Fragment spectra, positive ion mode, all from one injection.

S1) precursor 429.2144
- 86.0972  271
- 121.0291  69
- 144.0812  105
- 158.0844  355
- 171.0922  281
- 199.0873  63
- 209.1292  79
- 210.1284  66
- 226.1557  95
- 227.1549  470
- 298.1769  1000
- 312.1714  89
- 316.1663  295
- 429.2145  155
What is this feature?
Ion formula probably C22H29N4O5+. RT 11.7 min.
Assigned peaks: 86.0972 C5H12N+; 121.0291 C7H5O2+; 144.0812 C10H10N+; 158.0844 C10H10N2+•; 171.0922 C11H11N2+; 199.0873 C12H11N2O+; 209.1292 C11H17N2O2+; 210.1284 C15H16N+; 226.1557 C11H20N3O2+; 227.1549 C15H19N2+; 298.1769 C14H24N3O4+; 312.1714 C18H22N3O2+; 316.1663 C17H22N3O3+; 429.2145 C22H29N4O5+ precursor

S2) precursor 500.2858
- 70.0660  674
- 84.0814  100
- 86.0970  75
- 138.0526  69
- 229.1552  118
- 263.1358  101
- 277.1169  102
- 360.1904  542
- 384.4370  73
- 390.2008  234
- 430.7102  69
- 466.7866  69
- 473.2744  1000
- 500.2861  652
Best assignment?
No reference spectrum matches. No formula scored well. Losses from the precursor: HCN to 473.2744. Small ions: 86.0970 C5H12N+, 84.0814 C5H10N+. RT 12.3 min.

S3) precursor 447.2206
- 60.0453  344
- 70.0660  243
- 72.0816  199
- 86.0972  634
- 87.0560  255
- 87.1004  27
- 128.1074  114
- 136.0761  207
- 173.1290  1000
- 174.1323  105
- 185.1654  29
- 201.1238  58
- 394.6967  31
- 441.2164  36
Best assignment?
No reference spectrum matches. No formula scored well. Small ions: 173.1290 C8H17N2O2+, 136.0761 C8H10NO+, 128.1074 C7H14NO+, 87.0560 C3H7N2O+, 86.0972 C5H12N+. Possible markers: 136.0761 (tyrosine immonium), 86.0972 (leucine or isoleucine immonium). RT 11.1 min.

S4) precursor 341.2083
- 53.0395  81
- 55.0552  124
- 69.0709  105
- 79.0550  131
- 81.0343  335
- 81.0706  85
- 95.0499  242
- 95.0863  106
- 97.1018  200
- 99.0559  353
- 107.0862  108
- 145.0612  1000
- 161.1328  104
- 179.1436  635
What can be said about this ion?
Likely formula C17H28N2O5 ([M+H]+, ion C17H29N2O5+). RT 13.9 min.
Assigned peaks: 53.0395 C4H5+; 55.0552 C4H7+; 69.0709 C5H9+; 79.0550 C6H7+; 81.0343 C5H5O+; 81.0706 C6H9+; 95.0499 C6H7O+; 95.0863 C7H11+; 97.1018 C7H13+; 99.0559 C4H7N2O+; 107.0862 C8H11+; 145.0612 C5H9N2O3+; 161.1328 C12H17+; 179.1436 C12H19O+

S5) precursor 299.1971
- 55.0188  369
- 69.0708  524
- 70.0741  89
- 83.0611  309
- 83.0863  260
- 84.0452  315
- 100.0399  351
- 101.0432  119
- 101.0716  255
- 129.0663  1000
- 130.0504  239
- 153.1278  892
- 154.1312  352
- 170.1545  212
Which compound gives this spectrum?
Likely formula C15H26N2O4 ([M+H]+, ion C15H27N2O4+). Class: Carboxylic acids and derivatives. RT 12.6 min.
Assigned peaks: 55.0188 C3H3O+; 69.0708 C5H9+; 83.0611 C4H7N2+; 83.0863 C6H11+; 84.0452 C4H6NO+; 100.0399 C4H6NO2+; 101.0716 C4H9N2O+; 129.0663 C5H9N2O2+; 130.0504 C5H8NO3+; 153.1278 C10H17O+; 170.1545 C10H20NO+

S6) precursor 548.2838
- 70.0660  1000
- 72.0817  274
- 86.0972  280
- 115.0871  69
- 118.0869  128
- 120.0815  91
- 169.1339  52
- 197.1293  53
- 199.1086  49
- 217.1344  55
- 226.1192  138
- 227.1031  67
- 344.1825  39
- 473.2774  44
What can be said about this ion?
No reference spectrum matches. No formula scored well. Small ions: 169.1339 C9H17N2O+, 120.0815 C8H10N+, 118.0869 C5H12NO2+, 115.0871 C5H11N2O+, 86.0972 C5H12N+. Possible markers: 86.0972 (leucine or isoleucine immonium). RT 11.6 min.

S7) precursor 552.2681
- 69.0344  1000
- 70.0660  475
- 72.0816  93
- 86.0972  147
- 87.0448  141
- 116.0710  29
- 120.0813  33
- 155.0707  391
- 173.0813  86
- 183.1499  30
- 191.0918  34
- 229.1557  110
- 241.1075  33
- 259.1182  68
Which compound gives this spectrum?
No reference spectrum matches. No formula scored well. Small ions: 173.0813 C8H13O4+, 155.0707 C8H11O3+, 87.0448 C4H7O2+, 86.0972 C5H12N+. RT 11.5 min.

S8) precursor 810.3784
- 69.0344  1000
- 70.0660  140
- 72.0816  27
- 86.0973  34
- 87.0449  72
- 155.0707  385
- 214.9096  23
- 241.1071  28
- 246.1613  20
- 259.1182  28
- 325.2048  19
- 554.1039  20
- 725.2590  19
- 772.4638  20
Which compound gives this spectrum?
Likely CC(O)CC(=O)OC(C)CC(=O)OC(C)CC(=O)OC(C)CC(=O)OC(C)CC(=O)OC(C)CC(=O)OC(C)CC(=O)OC(C)CC(=O)OC(C)CC(=O)O (C36H56O19, [M+NH4]+). Class: Carboxylic acids and derivatives. RT 13.4 min.
Ranked candidates for C36H56O19 [M+NH4]+: CC(O)CC(=O)OC(C)CC(=O)OC(C)CC(=O)OC(C)CC(=O)OC(C)CC(=O)OC(C)CC(=O)OC(C)CC(=O)OC(C)CC(=O)OC(C)CC(=O)O 70%; something else 30%
Assigned peaks: 69.0344 C4H5O+; 87.0449 C4H7O2+; 155.0707 C8H11O3+

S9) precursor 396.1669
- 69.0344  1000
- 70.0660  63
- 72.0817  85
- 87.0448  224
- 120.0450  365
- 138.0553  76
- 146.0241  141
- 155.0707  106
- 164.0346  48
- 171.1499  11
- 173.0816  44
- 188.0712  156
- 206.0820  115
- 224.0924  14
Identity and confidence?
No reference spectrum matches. No formula scored well. Small ions: 155.0707 C8H11O3+, 138.0553 C7H8NO2+, 87.0448 C4H7O2+. RT 11.4 min.

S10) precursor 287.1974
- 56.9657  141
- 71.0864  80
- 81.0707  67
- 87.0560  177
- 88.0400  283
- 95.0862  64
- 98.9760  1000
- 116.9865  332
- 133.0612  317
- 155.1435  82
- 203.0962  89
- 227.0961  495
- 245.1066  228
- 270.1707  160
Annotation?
Likely formula C14H26N2O4 ([M+H]+, ion C14H27N2O4+). Much of the strong signal is not assigned to this ion. RT 12.9 min.

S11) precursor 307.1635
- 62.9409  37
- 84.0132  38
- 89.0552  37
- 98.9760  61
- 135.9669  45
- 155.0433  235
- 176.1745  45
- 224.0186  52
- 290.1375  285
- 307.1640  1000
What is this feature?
Ion formula probably C14H24N2NaO4+. RT 12.7 min.
Assigned peaks: 155.0433 C4H8N2NaO3+; 290.1375 C14H21NNaO4+ loss of NH3; 307.1640 C14H24N2NaO4+ precursor

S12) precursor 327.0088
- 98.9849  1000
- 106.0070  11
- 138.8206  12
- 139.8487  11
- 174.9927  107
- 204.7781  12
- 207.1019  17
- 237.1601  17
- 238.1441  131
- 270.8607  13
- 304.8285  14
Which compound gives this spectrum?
Ion formula probably C9H19Cl3O4P+. RT 12.9 min.

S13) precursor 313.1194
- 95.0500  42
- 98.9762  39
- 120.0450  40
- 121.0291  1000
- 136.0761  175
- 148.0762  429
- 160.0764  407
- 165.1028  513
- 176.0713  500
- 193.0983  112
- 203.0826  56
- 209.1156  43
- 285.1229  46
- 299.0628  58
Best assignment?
Ion formula probably C17H17N2O4+. RT 11.7 min.
Assigned peaks: 95.0500 C6H7O+; 120.0450 C7H6NO+; 121.0291 C7H5O2+; 136.0761 C8H10NO+; 148.0762 C9H10NO+; 160.0764 C10H10NO+; 165.1028 C9H13N2O+; 176.0713 C10H10NO2+; 193.0983 C10H13N2O2+; 203.0826 C11H11N2O2+

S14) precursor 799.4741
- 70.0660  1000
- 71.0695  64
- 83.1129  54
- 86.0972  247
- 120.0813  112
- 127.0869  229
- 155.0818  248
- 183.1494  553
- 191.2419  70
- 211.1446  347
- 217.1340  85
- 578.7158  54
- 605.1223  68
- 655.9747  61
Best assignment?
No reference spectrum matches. No formula scored well. Small ions: 155.0818 C7H11N2O2+, 127.0869 C6H11N2O+, 120.0813 C8H10N+, 86.0972 C5H12N+. Possible markers: 86.0972 (leucine or isoleucine immonium). RT 11.4 min.

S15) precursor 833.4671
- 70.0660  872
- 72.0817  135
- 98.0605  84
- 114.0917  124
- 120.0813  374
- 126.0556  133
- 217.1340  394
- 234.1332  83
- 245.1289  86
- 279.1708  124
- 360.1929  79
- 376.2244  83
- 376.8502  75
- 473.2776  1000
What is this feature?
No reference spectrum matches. No formula scored well. Small ions: 126.0556 C6H8NO2+, 120.0813 C8H10N+, 114.0917 C6H12NO+, 98.0605 C5H8NO+. Possible markers: 120.0813 (phenylalanine immonium). RT 12.7 min.

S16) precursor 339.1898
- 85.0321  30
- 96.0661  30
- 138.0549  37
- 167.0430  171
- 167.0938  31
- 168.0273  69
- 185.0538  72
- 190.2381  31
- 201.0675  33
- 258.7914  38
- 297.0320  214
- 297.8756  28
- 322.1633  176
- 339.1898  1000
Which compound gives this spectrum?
Likely formula C15H28N2O5 ([M+Na]+, ion C15H28N2NaO5+). Class: Carboxylic acids and derivatives. This scan alone may not settle the call. RT 12.8 min.
Ranked candidates for C15H28N2O5 [M+Na]+: CCCCCCCCCC(=O)NC(C(=O)O)C(O)CC(N)=O (in silico) 15%; CCCCCCCCCC(=O)NC(CC(O)C(N)=O)C(=O)O (in silico) 4%; something else 81%
Assigned peaks: 138.0549 C7H8NO2+; 167.0430 C5H8N2NaO3+; 167.0938 C9H13NO2+•; 168.0273 C5H7NNaO4+; 185.0538 C5H10N2NaO4+; 322.1633 C15H25NNaO5+ loss of NH3; 339.1898 C15H28N2NaO5+ precursor

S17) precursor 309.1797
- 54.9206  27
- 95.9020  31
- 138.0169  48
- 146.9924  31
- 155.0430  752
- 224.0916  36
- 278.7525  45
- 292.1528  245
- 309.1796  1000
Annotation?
Likely formula C14H26N2O4 ([M+Na]+, ion C14H26N2NaO4+). Class: Carboxylic acids and derivatives. RT 13.0 min.
Assigned peaks: 138.0169 C4H5NNaO3+; 155.0430 C4H8N2NaO3+; 292.1528 C14H23NNaO4+ loss of NH3; 309.1796 C14H26N2NaO4+ precursor

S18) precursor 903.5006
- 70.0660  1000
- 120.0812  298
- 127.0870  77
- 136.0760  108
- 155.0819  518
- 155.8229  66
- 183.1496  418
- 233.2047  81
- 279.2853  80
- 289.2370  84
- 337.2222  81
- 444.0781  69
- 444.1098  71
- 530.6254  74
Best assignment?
Likely formula C47H66N8O10 ([M+H]+, ion C47H67N8O10+). Class: Carboxylic acids and derivatives. This scan alone may not settle the call. RT 11.0 min.
Ranked candidates for C47H66N8O10 [M+H]+: CCC(C)C(NC(=O)C1CCCN1C(=O)CNC(=O)C1CCCN1C(=O)C(Cc1ccccc1)NC(=O)C1CCCN1C(=O)C(N)Cc1ccc(O)cc1)C(=O)NC(CC(C)C)C(=O)O (in silico) 8%; CC(C)CC(NC(=O)C(CC(C)C)NC(=O)C1CCCN1C(=O)CNC(=O)C1CCCN1C(=O)C(Cc1ccccc1)NC(=O)C1CCCN1C(=O)C(N)Cc1ccc(O)cc1)C(=O)O (in silico) 3%; something else 89%
Assigned peaks: 70.0660 C4H8N+; 120.0812 C8H10N+; 127.0870 C6H11N2O+; 136.0760 C8H10NO+; 155.0819 C7H11N2O2+; 183.1496 C10H19N2O+

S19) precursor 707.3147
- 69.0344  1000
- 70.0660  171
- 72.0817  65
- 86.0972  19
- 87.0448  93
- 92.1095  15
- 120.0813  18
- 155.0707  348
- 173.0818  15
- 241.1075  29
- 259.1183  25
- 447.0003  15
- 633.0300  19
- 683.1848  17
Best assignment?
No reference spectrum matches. No formula scored well. Small ions: 155.0707 C8H11O3+, 87.0448 C4H7O2+. RT 13.0 min.

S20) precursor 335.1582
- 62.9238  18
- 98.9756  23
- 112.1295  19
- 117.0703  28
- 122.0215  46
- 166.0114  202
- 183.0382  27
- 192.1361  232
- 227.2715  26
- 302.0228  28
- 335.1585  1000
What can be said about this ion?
Ion formula probably C15H24N2NaO5+. This ion alone may not settle the call. RT 12.8 min.
Assigned peaks: 117.0703 C9H9+; 122.0215 C4H5NNaO2+; 166.0114 C5H5NNaO4+; 183.0382 C5H8N2NaO4+; 192.1361 C10H19NNaO+; 335.1585 C15H24N2NaO5+ precursor

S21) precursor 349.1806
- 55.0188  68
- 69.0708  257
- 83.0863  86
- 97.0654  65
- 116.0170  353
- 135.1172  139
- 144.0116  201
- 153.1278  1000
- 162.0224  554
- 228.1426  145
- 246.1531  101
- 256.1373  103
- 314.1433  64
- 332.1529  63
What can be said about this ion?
Likely formula C15H28N2O5S ([M+H]+, ion C15H29N2O5S+). Class: Carboxylic acids and derivatives. RT 11.7 min.
Assigned peaks: 55.0188 C3H3O+; 69.0708 C5H9+; 83.0863 C6H11+; 97.0654 C6H9O+; 116.0170 C4H6NOS+; 135.1172 C10H15+; 144.0116 C5H6NO2S+; 153.1278 C10H17O+; 162.0224 C5H8NO3S+; 228.1426 C12H22NOS+; 246.1531 C12H24NO2S+; 256.1373 C13H22NO2S+ loss of C2H7NO3; 314.1433 C15H24NO4S+ loss of H2O + NH3; 332.1529 C15H26NO5S+ loss of NH3

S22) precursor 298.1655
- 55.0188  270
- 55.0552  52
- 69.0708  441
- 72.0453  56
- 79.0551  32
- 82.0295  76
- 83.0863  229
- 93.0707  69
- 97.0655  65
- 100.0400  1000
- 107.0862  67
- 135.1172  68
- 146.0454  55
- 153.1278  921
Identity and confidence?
Ion formula probably C15H24NO5+. RT 12.6 min.
Assigned peaks: 55.0188 C3H3O+; 55.0552 C4H7+; 69.0708 C5H9+; 72.0453 C3H6NO+; 82.0295 C4H4NO+; 83.0863 C6H11+; 93.0707 C7H9+; 97.0655 C6H9O+; 100.0400 C4H6NO2+; 107.0862 C8H11+; 135.1172 C10H15+; 146.0454 C5H8NO4+; 153.1278 C10H17O+

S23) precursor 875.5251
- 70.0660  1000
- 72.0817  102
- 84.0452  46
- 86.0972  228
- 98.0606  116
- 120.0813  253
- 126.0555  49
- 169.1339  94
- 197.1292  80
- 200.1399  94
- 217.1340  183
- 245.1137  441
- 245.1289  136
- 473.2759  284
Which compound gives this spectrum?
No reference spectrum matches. No formula scored well. Small ions: 169.1339 C9H17N2O+, 120.0813 C8H10N+, 98.0606 C5H8NO+, 86.0972 C5H12N+. Possible markers: 120.0813 (phenylalanine immonium), 86.0972 (leucine or isoleucine immonium). RT 12.8 min.

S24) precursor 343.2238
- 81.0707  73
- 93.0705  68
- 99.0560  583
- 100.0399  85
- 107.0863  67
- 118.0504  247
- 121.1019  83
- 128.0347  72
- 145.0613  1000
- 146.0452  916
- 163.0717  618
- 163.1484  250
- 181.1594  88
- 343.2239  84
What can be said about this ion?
Likely formula C17H30N2O5 ([M+H]+, ion C17H31N2O5+). Class: Carboxylic acids and derivatives. RT 13.8 min.
Assigned peaks: 81.0707 C6H9+; 93.0705 C7H9+; 99.0560 C4H7N2O+; 100.0399 C4H6NO2+; 107.0863 C8H11+; 118.0504 C4H8NO3+; 121.1019 C9H13+; 128.0347 C5H6NO3+; 145.0613 C5H9N2O3+; 146.0452 C5H8NO4+; 163.0717 C5H11N2O4+; 163.1484 C12H19+; 181.1594 C12H21O+; 343.2239 C17H31N2O5+ precursor

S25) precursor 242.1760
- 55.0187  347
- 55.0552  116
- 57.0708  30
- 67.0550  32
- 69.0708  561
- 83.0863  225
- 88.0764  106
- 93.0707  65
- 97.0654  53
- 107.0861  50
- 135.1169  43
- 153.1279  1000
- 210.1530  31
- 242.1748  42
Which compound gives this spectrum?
Tentatively the lipid FA 10:1 amide of alanine (C13H23NO3, [M+H]+). RT 13.6 min.
Assigned peaks: 55.0187 C3H3O+; 55.0552 C4H7+; 69.0708 C5H9+; 83.0863 C6H11+; 88.0764 C4H10NO+; 93.0707 C7H9+; 97.0654 C6H9O+; 107.0861 C8H11+; 135.1169 C10H15+; 153.1279 C10H17O+ loss of C3H7NO2; 242.1748 C13H24NO3+ precursor

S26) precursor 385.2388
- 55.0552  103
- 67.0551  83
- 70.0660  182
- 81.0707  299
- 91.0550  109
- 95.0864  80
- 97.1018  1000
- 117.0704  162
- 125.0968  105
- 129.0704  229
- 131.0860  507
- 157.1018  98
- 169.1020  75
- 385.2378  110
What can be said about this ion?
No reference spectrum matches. No formula scored well. Small ions: 169.1020 C13H13+, 157.1018 C12H13+, 131.0860 C10H11+, 129.0704 C10H9+, 125.0968 C8H13O+, 117.0704 C9H9+, 97.1018 C7H13+, 95.0864 C7H11+, 91.0550 C7H7+. RT 13.3 min.

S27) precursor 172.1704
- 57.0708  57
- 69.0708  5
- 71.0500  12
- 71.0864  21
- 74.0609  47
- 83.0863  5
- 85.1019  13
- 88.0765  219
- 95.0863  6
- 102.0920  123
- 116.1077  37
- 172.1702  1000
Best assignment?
Likely Decanamide, CCCCCCCCCC(N)=O (C10H21NO, [M+H]+). Class: Fatty Acyls. RT 13.5 min.
Ranked candidates for C10H21NO [M+H]+: Decanamide, CCCCCCCCCC(N)=O 74%; something else 26%
Assigned peaks: 57.0708 C4H9+ (*CCCC); 71.0500 C4H7O+; 71.0864 C5H11+ (*CCCCC); 74.0609 C3H8NO+ loss of C7H14; 85.1019 C6H13+ (*CCCCCC); 88.0765 C4H10NO+ (*CCCC(N)=O); 102.0920 C5H12NO+ (*CCCCC(N)=O); 116.1077 C6H14NO+ (*CCCCCC(N)=O); 172.1702 C10H22NO+ precursor

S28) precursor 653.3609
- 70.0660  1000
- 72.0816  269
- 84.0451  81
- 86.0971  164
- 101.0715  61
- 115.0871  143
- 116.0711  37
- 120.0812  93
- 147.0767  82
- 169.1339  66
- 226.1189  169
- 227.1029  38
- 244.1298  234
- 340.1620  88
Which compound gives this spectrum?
Ion formula probably C29H49N8O9+. RT 12.3 min.
Assigned peaks: 70.0660 C4H8N+; 72.0816 C4H10N+; 84.0451 C4H6NO+; 86.0971 C5H12N+; 101.0715 C4H9N2O+; 115.0871 C5H11N2O+; 120.0812 C8H10N+; 147.0767 C5H11N2O3+; 169.1339 C9H17N2O+; 226.1189 C10H16N3O3+; 244.1298 C10H18N3O4+

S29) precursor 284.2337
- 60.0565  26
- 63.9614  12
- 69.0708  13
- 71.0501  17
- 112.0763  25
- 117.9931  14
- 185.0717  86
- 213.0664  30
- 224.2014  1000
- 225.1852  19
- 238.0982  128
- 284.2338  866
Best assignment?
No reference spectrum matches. Candidate ion formulas, none certain: C15H30N3O2+ (51% of fragment height). RT 12.3 min.

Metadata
Sample origin: Pseudomonas fluorescens
Acquired on: Q Exactive
Preparation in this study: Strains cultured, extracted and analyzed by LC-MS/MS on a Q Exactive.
Strain: FW300-N2E3
Project: Tiny Earth JGI strains Batch 1
